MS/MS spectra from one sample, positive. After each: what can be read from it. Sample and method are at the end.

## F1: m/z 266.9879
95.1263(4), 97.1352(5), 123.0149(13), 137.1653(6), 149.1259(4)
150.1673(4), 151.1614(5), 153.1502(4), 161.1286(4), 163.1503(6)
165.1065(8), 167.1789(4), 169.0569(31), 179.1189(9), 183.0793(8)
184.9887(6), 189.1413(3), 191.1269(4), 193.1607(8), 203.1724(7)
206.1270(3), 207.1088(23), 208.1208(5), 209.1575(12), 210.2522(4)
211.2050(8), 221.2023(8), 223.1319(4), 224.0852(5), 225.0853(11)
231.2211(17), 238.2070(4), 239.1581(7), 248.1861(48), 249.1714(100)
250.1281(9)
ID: Reads as inorganic or metal-containing ion. A better scan would help confirm this. Confidence 0.78. Retention 79.2 min.

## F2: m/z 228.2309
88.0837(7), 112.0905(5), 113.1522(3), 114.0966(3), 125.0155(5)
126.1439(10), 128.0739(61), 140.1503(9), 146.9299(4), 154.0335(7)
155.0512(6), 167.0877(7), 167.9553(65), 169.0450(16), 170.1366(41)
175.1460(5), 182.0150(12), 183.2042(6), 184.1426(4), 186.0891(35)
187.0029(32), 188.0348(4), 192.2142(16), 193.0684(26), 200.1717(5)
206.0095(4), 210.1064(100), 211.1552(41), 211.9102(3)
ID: Best ion formula, uncertain: C14H30NO+. A better scan would help confirm this. Some main peaks are unassigned, so the spectrum may be mixed. Retention 79.3 min.

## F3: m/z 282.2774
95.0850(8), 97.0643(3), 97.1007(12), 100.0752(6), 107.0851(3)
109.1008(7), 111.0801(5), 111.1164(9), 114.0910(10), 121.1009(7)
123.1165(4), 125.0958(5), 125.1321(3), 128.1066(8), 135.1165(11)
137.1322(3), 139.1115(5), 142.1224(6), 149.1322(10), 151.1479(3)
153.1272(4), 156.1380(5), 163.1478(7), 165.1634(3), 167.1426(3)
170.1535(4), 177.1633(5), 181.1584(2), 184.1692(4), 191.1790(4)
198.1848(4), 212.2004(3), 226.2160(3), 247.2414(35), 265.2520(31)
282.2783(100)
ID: Tentatively the lipid FA 18:1 amide (C18H35NO, [M+H]+). Confidence 0.61. Retention 79.3 min.
Peak formulas, by exact mass: 282.2783 = C18H36NO+ (precursor); 265.2520 = C18H33O+; 247.2414 = C18H31+; 226.2160 = C14H28NO+; 212.2004 = C13H26NO+; 198.1848 = C12H24NO+; 184.1692 = C11H22NO+; 181.1584 = C12H21O+; 170.1535 = C10H20NO+; 167.1426 = C11H19O+; 165.1634 = C12H21+; 156.1380 = C9H18NO+; 153.1272 = C10H17O+; 151.1479 = C11H19+; 149.1322 = C11H17+; 142.1224 = C8H16NO+; 139.1115 = C9H15O+; 137.1322 = C10H17+; 135.1165 = C10H15+; 128.1066 = C7H14NO+; 125.1321 = C9H17+; 125.0958 = C8H13O+; 123.1165 = C9H15+; 121.1009 = C9H13+; 114.0910 = C6H12NO+; 111.1164 = C8H15+; 111.0801 = C7H11O+; 109.1008 = C8H13+; 107.0851 = C8H11+; 100.0752 = C5H10NO+; 97.1007 = C7H13+; 97.0643 = C6H9O+; 95.0850 = C7H11+

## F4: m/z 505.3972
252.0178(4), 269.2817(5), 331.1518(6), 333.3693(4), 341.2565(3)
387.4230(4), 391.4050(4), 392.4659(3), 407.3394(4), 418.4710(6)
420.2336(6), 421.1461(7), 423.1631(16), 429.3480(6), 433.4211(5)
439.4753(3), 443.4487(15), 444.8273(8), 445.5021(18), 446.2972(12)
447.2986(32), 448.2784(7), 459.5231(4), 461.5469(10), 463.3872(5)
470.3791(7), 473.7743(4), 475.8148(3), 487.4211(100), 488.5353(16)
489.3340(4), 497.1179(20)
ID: Best ion formula, uncertain: C30H53N2O4+. A better scan would help confirm this. Retention 79.4 min.

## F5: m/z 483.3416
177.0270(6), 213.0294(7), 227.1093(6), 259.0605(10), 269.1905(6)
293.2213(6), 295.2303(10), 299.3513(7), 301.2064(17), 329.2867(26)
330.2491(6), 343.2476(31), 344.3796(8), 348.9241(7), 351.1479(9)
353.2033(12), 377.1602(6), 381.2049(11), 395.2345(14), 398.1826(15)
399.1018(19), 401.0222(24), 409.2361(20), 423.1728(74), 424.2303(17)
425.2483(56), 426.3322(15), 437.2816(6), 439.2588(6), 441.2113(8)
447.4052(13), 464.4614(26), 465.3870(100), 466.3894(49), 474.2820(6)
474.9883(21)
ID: Best ion formula, uncertain: C29H48NaO4+. A better scan would help confirm this. Retention 79.4 min.

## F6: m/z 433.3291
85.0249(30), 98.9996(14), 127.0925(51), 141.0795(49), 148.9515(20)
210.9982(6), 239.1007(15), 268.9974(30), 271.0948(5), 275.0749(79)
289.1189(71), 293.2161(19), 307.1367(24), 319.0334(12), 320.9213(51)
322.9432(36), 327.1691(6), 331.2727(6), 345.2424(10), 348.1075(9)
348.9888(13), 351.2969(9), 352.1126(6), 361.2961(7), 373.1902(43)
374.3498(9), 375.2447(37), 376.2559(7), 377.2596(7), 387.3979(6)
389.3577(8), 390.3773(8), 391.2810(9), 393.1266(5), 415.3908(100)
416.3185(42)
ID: Best ion formula, uncertain: C27H45O4+. A better scan would help confirm this. Some main peaks are unassigned, so the spectrum may be mixed. Retention 79.5 min.

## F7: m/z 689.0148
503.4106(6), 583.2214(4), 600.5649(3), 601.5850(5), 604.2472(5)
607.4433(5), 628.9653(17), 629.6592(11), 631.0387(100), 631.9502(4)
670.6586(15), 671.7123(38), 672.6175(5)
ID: Reads as inorganic or metal-containing ion. A better scan would help confirm this. Confidence 0.78. Retention 79.6 min.

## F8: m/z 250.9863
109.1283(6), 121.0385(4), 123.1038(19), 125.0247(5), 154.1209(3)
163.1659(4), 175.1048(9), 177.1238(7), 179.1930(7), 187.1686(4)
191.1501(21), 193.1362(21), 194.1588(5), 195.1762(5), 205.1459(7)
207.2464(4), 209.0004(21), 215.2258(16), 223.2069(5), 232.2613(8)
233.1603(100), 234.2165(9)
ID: Reads as inorganic or metal-containing ion. A better scan would help confirm this. Confidence 0.78. Retention 79.7 min.

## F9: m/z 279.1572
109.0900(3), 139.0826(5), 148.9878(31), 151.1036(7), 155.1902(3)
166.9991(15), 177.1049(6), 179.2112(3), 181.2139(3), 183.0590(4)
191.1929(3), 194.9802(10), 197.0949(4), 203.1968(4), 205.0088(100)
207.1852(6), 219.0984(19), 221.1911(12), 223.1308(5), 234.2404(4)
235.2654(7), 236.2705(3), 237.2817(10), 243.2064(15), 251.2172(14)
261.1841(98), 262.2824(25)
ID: Best ion formula, uncertain: C16H23O4+. Some main peaks are unassigned, so the spectrum may be mixed. Retention 79.8 min.

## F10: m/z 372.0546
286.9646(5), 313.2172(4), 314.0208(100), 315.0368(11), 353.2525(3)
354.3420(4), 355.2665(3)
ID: Reads as inorganic or metal-containing ion. A better scan would help confirm this. Confidence 0.75. Retention 79.8 min.

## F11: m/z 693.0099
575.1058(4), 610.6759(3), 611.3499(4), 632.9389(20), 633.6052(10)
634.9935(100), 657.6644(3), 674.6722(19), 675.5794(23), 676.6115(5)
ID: Reads as inorganic or metal-containing ion. A better scan would help confirm this. Confidence 0.78. Retention 79.8 min.

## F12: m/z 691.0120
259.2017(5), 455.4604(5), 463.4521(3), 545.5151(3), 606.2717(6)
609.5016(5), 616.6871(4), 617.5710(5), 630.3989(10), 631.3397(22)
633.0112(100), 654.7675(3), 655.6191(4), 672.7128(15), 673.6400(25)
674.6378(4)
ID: Reads as inorganic or metal-containing ion. A better scan would help confirm this. Confidence 0.78. Retention 79.9 min.

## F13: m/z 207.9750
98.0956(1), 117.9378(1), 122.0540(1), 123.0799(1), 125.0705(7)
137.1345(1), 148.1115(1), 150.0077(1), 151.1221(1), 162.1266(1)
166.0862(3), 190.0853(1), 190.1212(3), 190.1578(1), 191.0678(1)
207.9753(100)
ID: Unknown. Retention 80.0 min.

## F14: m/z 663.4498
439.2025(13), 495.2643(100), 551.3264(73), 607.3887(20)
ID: [M+H]+ of C42H63O4P; best candidate, uncertain: Tris(2,4-di-tert-butylphenyl)phosphate, CC(C)(C)c1ccc(OP(=O)(Oc2ccc(C(C)(C)C)cc2C(C)(C)C)Oc2ccc(C(C)(C)C)cc2C(C)(C)C)c(C(C)(C)C)c1. Likely class: Organic phosphoric acids and derivatives. Confidence 0.54. Retention 80.1 min.
Structure candidates for C42H63O4P [M+H]+, most likely first: 0.54 Tris(2,4-di-tert-butylphenyl)phosphate, CC(C)(C)c1ccc(OP(=O)(Oc2ccc(C(C)(C)C)cc2C(C)(C)C)Oc2ccc(C(C)(C)C)cc2C(C)(C)C)c(C(C)(C)C)c1; 0.04 tris(3,5-ditert-butylphenyl) phosphate, CC(C)(C)c1cc(OP(=O)(Oc2cc(C(C)(C)C)cc(C(C)(C)C)c2)Oc2cc(C(C)(C)C)cc(C(C)(C)C)c2)cc(C(C)(C)C)c1; 0.42 other
Peak formulas, by exact mass: 607.3887 = C38H56O4P+; 551.3264 = C34H48O4P+; 495.2643 = C30H40O4P+; 439.2025 = C26H32O4P+

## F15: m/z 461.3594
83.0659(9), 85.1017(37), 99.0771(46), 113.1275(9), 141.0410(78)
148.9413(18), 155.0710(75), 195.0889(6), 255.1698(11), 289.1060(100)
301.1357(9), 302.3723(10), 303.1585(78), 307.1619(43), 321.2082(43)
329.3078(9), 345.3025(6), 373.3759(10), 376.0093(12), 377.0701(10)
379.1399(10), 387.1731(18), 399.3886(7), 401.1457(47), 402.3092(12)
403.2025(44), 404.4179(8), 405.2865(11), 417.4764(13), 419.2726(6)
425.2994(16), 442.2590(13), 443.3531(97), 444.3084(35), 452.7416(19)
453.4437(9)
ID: Best ion formula, uncertain: C29H49O4+. Some main peaks are unassigned, so the spectrum may be mixed. Retention 80.1 min.

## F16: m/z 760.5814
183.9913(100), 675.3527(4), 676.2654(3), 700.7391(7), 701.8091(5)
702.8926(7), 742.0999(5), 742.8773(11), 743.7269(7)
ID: Best ion formula, uncertain: C42H83NO8P+. Likely class: Glycerophospholipids. Confidence 0.66. Retention 80.1 min.
Peak formulas, by exact mass: 183.9913 = C7H5O4P+•

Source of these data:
Organism or sample type: Homo sapiens
Instrument: LTQ Orbitrap Velos
Study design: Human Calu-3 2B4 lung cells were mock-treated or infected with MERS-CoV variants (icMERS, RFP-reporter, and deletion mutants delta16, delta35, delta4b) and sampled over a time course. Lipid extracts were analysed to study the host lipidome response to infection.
Time: 24 hours
Treatment: MERS-CoV delta16 mutant infection
Method: lipidomics, positive mode
Material: Calu-3 2B4 cells
Title: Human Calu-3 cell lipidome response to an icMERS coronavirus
